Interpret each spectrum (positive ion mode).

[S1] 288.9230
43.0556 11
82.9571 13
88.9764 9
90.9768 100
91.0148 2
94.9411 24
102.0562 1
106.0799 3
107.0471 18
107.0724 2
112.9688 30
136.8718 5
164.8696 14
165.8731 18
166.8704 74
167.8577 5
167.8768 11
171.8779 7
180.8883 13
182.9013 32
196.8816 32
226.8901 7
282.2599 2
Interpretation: Likely inorganic or metal-containing ion.

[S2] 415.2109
64.9777 7
65.0381 8 C5H5+
71.0472 2
74.0963 8
77.0373 7
81.0324 12 C5H5O+
90.9760 5
98.0719 5
99.0439 3
117.0713 3
119.0846 100 C9H11+
120.0893 16
129.0524 4
129.9768 6
133.0656 6 C9H9O+
135.0796 9 C9H11O+
158.9600 5
177.0919 4
209.8727 3
211.8997 2
235.0891 3
277.8204 8
278.8024 2
278.9730 2
279.8174 3
281.8148 6
285.1848 5 C19H25O2+
295.1003 3
310.8341 3
325.1060 6
355.8100 3
357.1477 2
368.8036 5
369.2564 3
370.3091 2
397.3456 1
Interpretation: Ion formula probably C24H31O6+.

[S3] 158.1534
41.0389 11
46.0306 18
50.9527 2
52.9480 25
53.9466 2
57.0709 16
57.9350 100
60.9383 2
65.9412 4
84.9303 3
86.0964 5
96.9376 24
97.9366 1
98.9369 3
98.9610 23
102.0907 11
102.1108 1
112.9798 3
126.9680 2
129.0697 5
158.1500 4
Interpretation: Neutral losses: C4H8 to 102.0907. By mass alone: 102.0907 C5H12NO+, 41.0389 C3H5+.

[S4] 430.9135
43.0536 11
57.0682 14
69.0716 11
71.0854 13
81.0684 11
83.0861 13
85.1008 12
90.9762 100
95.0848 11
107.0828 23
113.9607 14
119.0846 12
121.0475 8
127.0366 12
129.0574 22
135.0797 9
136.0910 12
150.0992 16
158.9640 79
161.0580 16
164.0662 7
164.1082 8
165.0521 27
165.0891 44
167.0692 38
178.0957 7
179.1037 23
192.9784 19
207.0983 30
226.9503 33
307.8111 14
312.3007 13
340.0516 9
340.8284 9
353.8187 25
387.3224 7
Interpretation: By mass alone: 85.1008 C6H13+, 71.0854 C5H11+.

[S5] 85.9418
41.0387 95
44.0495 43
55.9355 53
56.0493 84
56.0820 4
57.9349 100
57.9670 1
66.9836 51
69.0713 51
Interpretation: No confident match or formula.

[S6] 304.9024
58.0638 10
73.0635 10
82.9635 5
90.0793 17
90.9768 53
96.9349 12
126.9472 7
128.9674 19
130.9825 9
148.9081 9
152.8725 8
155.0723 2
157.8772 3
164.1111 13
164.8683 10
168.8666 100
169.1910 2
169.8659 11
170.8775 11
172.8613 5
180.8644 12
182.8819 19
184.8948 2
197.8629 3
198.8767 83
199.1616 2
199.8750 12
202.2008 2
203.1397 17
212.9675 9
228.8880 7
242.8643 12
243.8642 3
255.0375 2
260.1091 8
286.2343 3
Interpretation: Likely inorganic or metal-containing ion.

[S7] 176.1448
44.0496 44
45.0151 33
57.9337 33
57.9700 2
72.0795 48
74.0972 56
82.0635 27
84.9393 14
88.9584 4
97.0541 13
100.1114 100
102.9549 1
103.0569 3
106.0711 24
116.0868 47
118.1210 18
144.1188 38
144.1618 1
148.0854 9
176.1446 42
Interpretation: Neutral losses: CH4O to 144.1188. By mass alone: 44.0496 C2H6N+.

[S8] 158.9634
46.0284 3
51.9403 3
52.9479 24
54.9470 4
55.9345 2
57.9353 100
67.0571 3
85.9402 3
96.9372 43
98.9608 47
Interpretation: Likely inorganic or metal-containing ion.

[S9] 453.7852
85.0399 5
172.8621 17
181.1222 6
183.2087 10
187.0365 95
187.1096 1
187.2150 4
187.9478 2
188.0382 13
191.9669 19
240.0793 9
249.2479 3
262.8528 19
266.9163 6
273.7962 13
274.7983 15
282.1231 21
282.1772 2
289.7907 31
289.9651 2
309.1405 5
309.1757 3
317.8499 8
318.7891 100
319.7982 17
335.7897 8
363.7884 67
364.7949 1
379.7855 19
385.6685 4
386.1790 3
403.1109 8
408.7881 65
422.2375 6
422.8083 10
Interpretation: Likely inorganic or metal-containing ion.

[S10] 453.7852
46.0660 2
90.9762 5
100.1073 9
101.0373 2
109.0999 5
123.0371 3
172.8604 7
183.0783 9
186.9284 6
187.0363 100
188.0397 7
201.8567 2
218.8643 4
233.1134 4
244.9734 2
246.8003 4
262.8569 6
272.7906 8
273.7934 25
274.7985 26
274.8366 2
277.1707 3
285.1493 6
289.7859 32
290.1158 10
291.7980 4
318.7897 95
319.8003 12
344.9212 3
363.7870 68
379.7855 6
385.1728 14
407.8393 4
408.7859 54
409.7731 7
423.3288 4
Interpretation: Likely inorganic or metal-containing ion.

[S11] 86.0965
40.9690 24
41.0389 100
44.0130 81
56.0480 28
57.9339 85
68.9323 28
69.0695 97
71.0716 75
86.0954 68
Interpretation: The ion is C5H12N+.

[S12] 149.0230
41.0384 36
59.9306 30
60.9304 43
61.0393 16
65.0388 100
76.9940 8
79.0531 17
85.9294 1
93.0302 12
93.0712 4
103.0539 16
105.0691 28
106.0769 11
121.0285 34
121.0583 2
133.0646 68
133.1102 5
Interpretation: The ion is C8H5O3+. Some main peaks are unassigned, so the spectrum may be mixed.

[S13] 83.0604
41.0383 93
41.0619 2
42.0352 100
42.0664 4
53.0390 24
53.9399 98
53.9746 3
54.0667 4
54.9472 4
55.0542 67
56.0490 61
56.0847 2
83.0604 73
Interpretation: The ion is C4H7N2+.

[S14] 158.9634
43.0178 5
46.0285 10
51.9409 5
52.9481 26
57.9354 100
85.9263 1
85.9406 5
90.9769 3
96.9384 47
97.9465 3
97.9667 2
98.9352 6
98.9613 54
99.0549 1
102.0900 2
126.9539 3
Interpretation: Likely inorganic or metal-containing ion.

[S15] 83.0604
41.0386 31 C3H5+ loss of CH2N2
42.0343 37 C2H4N+ loss of C2H3N
53.0407 15
54.9473 9
55.0549 66
56.0499 42 C3H6N+ loss of HCN
56.0749 1
83.0605 100 C4H7N2+ (precursor)
Interpretation: The ion is C4H7N2+.

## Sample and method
Organism or sample type: Homo sapiens
Instrument: 6545 Q-TOF LC/MS
Dataset: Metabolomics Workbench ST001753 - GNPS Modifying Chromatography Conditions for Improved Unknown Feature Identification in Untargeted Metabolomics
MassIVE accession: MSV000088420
